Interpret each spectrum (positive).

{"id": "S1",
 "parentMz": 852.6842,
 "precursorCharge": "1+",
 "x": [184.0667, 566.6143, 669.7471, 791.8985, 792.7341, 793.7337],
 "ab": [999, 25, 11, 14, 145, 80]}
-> Best ion formula, uncertain: C50H95NO7P+. This scan alone may not settle the call. Some main peaks are unassigned, so the spectrum may be mixed. Retention 24.0 min.

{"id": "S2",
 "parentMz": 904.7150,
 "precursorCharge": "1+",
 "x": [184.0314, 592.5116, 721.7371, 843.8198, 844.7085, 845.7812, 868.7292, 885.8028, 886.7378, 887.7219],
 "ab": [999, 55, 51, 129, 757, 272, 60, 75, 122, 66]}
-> Probably PC O-46:6, C54H98NO7P, as [M+H]+. This scan alone may not settle the call. Retention 24.0 min.
Peaks:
- m/z 844.7085 C53H97O5P+•
- m/z 592.5116 C40H66NO2+

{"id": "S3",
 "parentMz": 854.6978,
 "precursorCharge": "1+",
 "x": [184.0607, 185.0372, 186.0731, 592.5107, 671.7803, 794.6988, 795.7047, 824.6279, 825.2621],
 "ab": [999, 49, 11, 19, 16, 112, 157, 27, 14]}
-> Probably PC O-42:3, C50H96NO7P, as [M+H]+. This scan alone may not settle the call. Retention 24.1 min.
Peaks:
- m/z 185.0372 C8H10O3P+
- m/z 184.0607 C8H10NO4+

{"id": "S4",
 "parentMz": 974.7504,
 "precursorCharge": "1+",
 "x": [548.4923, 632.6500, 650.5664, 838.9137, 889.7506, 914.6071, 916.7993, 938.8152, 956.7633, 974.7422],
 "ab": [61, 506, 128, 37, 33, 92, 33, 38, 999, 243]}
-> Best ion formula, uncertain: C54H104NO13+. This scan alone may not settle the call. Some main peaks are unassigned, so the spectrum may be mixed. Retention 24.1 min.

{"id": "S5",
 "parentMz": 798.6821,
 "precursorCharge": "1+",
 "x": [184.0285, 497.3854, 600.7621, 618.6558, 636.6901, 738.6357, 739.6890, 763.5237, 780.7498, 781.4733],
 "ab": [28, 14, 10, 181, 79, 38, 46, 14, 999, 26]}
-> Composition C47H92NO8+; not identified further. This scan alone may not settle the call. Some main peaks are unassigned, so the spectrum may be mixed. Retention 24.1 min.

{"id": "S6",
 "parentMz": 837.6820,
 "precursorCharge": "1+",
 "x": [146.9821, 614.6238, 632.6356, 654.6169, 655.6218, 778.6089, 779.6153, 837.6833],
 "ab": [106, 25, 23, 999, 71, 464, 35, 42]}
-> Probably SM 42:1;O2, C47H95N2O6P, as [M+Na]+. Retention 24.1 min.
Peaks:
- m/z 837.6833 C47H95N2NaO6P+ precursor
- m/z 778.6089 C44H86NNaO6P+
- m/z 146.9821 C2H5NaO4P+

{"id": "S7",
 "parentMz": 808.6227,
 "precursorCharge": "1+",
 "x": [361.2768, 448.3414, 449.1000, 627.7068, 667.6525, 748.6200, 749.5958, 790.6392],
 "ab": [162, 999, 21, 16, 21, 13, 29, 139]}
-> Composition C47H87NO7P+; not identified further. Class: Glycerophospholipids. This scan alone may not settle the call. Retention 24.1 min.
Peaks:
- m/z 448.3414 C27H46NO4+
- m/z 361.2768 C26H35N+•

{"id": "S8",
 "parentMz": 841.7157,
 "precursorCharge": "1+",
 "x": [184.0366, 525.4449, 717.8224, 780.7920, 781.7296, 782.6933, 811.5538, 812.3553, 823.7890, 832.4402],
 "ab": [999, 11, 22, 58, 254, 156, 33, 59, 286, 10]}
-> Probably SM 44:2;O2, C49H97N2O6P, as [M+H]+. This scan alone may not settle the call. Retention 24.2 min.
Peaks:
- m/z 184.0366 C4H11NO5P+

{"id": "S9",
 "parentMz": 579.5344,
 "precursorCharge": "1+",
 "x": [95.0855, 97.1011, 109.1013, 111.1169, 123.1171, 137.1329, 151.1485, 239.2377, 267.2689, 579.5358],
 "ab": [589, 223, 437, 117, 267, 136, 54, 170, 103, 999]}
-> Best ion formula, uncertain: C37H71O4+. Retention 24.2 min.
Peaks:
- m/z 579.5358 C37H71O4+ precursor
- m/z 267.2689 C18H35O+
- m/z 239.2377 C16H31O+
- m/z 151.1485 C11H19+
- m/z 137.1329 C10H17+
- m/z 123.1171 C9H15+
- m/z 111.1169 C8H15+
- m/z 109.1013 C8H13+
- m/z 97.1011 C7H13+
- m/z 95.0855 C7H11+

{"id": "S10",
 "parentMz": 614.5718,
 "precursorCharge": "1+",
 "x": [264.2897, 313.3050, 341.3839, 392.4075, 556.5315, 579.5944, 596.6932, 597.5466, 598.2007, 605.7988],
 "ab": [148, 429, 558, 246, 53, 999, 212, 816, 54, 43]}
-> Best ion formula, uncertain: C37H76NO5+. Retention 24.3 min.

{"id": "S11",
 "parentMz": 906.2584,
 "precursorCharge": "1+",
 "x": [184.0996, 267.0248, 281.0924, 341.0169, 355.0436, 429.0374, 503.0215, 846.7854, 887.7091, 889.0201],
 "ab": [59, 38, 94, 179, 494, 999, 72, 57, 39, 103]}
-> Reads as siloxane background ion. This scan alone may not settle the call. Retention 24.3 min.

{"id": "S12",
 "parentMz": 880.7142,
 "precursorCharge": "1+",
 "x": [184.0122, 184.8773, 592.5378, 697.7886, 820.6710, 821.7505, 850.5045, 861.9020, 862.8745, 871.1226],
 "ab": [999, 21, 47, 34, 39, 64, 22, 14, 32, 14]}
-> Composition C52H99NO7P+; not identified further. This scan alone may not settle the call. Retention 24.3 min.

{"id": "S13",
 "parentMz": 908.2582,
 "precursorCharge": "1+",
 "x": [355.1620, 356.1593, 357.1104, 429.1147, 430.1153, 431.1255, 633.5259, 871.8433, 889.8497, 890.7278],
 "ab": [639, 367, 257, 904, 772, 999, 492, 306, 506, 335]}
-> Reads as siloxane background ion. This scan alone may not settle the call. Retention 24.3 min.

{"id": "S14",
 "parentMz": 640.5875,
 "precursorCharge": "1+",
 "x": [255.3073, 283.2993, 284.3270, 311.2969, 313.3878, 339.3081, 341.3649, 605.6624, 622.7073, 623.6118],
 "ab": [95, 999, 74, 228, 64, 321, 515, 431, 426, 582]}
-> Composition C39H78NO5+; not identified further. Retention 24.4 min.

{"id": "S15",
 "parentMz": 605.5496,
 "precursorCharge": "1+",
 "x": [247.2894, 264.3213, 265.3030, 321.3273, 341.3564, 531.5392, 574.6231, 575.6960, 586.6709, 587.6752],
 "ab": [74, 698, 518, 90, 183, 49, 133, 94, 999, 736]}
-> Best ion formula, uncertain: C39H73O4+. This scan alone may not settle the call. Retention 24.4 min.

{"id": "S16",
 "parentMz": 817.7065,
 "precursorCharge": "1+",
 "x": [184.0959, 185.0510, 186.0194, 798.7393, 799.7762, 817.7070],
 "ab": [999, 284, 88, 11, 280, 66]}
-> Best ion formula, uncertain: C47H96N2O6P+. What was isolated is the M+2 isotope of that ion. Retention 24.4 min.

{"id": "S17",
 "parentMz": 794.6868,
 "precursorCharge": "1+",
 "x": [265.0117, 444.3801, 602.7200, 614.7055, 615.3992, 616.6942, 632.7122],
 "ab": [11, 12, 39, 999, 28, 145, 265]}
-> Composition C48H92NO7+; not identified further. This scan alone may not settle the call. Some main peaks are unassigned, so the spectrum may be mixed. Retention 24.4 min.

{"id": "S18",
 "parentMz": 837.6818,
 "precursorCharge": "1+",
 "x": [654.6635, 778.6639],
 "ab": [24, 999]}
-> Composition C47H95N2NaO6P+; not identified further. This scan alone may not settle the call. Retention 24.5 min.

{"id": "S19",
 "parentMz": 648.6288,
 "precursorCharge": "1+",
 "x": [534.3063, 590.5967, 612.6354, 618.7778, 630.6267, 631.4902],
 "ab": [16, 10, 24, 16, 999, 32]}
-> Composition C42H82NO3+; not identified further. This scan alone may not settle the call. Retention 24.5 min.

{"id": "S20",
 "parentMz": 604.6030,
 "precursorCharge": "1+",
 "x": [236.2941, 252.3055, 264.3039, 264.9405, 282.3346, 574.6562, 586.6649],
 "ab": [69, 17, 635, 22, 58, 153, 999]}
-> Best ion formula, uncertain: C40H78NO2+. This scan alone may not settle the call. Some main peaks are unassigned, so the spectrum may be mixed. Retention 24.5 min.

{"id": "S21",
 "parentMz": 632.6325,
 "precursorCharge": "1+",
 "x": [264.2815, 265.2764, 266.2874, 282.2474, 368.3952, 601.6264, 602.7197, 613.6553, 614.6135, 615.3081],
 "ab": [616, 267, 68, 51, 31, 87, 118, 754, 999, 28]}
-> Composition C42H82NO2+; not identified further. This scan alone may not settle the call. Retention 24.5 min.

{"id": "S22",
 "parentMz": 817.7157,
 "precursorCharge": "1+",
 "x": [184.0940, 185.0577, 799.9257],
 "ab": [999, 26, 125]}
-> Composition C47H98N2O6P+; not identified further. This scan alone may not settle the call. Retention 24.6 min.

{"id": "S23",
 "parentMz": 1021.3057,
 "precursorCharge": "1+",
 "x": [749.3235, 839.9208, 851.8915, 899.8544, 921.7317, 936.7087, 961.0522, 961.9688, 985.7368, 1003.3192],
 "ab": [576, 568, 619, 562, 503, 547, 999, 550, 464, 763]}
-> Best ion formula, uncertain: C47H54N2NaO22+. Another ion of the same compound would help confirm this. Some main peaks are unassigned, so the spectrum may be mixed. Retention 24.7 min.

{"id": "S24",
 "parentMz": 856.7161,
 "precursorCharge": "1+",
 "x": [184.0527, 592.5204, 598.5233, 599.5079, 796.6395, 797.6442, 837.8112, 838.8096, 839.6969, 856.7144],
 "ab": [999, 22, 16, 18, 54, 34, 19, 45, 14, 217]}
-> Best ion formula, uncertain: C50H99NO7P+. This scan alone may not settle the call. Retention 24.8 min.

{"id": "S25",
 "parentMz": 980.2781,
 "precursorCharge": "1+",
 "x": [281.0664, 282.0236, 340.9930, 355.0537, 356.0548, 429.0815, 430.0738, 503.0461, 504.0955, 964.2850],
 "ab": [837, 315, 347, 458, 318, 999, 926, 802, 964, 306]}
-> Likely formula C45H51NO22 ([M+Na]+, ion C45H51NNaO22+). This scan alone may not settle the call. Retention 24.8 min.
Peaks:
- m/z 504.0955 C17H23NNaO15+
- m/z 430.0738 C18H17NNaO10+
- m/z 281.0664 C13H13O7+

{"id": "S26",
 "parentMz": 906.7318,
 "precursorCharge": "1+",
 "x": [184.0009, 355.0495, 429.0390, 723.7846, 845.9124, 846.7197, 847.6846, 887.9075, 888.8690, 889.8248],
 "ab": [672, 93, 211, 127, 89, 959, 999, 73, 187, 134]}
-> Tentatively the lipid PC O-46:5 (C54H100NO7P, [M+H]+). This scan alone may not settle the call. Retention 24.9 min.
Peaks:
- m/z 847.6846 C51H94NO6P+•
- m/z 184.0009 C3H7NO6P+

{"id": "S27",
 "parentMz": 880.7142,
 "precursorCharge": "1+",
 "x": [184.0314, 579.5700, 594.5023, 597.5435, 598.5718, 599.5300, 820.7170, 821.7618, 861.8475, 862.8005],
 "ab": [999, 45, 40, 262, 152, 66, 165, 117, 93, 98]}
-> Probably PC O-44:4, C52H98NO7P, as [M+H]+. This scan alone may not settle the call. Retention 24.9 min.
Peaks:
- m/z 594.5023 C36H69NO3P+
- m/z 579.5700 C38H75O3+

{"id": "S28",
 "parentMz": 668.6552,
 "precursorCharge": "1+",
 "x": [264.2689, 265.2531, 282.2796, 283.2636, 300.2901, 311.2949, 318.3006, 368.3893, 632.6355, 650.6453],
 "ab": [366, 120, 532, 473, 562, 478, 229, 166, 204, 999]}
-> Probably Cer 42:0;O3, C42H85NO4, as [M+H]+. Retention 24.9 min.
Peaks:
- m/z 650.6453 C42H84NO3+
- m/z 632.6355 C42H82NO2+
- m/z 368.3893 C24H50NO+
- m/z 318.3006 C18H40NO3+
- m/z 311.2949 C20H39O2+
- m/z 300.2901 C18H38NO2+
- m/z 283.2636 C18H35O2+
- m/z 282.2796 C18H36NO+
- m/z 265.2531 C18H33O+
- m/z 264.2689 C18H34N+

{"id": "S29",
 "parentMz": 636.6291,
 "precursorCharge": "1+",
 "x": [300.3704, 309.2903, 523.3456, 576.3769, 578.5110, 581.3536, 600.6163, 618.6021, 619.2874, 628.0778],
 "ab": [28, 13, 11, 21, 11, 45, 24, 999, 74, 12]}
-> Best ion formula, uncertain: C41H82NO3+. This scan alone may not settle the call. Some main peaks are unassigned, so the spectrum may be mixed. Retention 25.0 min.

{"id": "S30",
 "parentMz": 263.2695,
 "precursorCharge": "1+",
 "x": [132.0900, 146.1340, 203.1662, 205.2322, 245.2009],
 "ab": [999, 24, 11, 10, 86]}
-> Best ion formula, uncertain: C14H35N2O2+. This scan alone may not settle the call. Retention 25.0 min.

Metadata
Sample origin: Homo sapiens
Instrument: LTQ Velos ETD
Material: blood plasma
Method: LC-MS/MS lipidomics positive mode
Clinical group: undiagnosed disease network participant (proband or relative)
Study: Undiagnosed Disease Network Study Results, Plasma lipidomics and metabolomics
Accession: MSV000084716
